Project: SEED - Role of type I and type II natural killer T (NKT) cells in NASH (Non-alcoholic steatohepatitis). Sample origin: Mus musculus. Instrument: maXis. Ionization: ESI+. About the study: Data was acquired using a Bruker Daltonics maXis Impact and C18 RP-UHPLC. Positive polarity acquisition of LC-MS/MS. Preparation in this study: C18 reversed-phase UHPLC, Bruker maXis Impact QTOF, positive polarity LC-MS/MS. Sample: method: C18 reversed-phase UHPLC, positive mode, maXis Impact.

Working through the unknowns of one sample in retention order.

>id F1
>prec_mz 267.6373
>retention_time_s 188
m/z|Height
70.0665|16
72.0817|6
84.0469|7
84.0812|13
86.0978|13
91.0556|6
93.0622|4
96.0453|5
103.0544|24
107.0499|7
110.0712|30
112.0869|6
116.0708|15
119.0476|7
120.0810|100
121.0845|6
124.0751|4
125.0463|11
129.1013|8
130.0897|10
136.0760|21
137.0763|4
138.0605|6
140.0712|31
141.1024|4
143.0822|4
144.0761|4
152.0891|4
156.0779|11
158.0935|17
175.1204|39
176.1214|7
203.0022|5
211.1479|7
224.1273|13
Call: Unassigned.

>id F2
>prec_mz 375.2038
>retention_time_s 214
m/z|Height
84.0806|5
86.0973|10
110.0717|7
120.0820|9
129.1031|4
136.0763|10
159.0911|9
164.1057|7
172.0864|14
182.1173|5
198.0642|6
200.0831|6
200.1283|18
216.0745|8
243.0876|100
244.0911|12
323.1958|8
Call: Fragments with one fitting formula: 172.0864 C10H10N3+, 136.0763 C8H10NO+, 84.0806 C5H10N+.

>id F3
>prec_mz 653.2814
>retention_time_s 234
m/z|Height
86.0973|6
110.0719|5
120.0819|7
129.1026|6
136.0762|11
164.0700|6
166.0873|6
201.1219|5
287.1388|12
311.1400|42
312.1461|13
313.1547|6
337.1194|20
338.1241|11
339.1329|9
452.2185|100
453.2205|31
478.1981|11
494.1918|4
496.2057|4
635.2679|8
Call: Candidate ion formulas, none certain: C32H36F3N8O4+, score 0.50; C35H35F2N8O3+, score 0.50. Fragments with one fitting formula: 136.0762 C8H10NO+, 129.1026 C6H13N2O+.

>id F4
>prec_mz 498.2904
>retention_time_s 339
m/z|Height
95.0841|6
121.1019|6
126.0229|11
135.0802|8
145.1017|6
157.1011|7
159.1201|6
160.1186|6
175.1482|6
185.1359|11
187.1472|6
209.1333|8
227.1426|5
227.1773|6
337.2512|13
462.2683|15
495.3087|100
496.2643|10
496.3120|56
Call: Mass differences fit 2 H2O to 462.2683. Fragments with one fitting formula: 157.1011 C12H13+, 145.1017 C11H13+, 135.0802 C9H11O+.
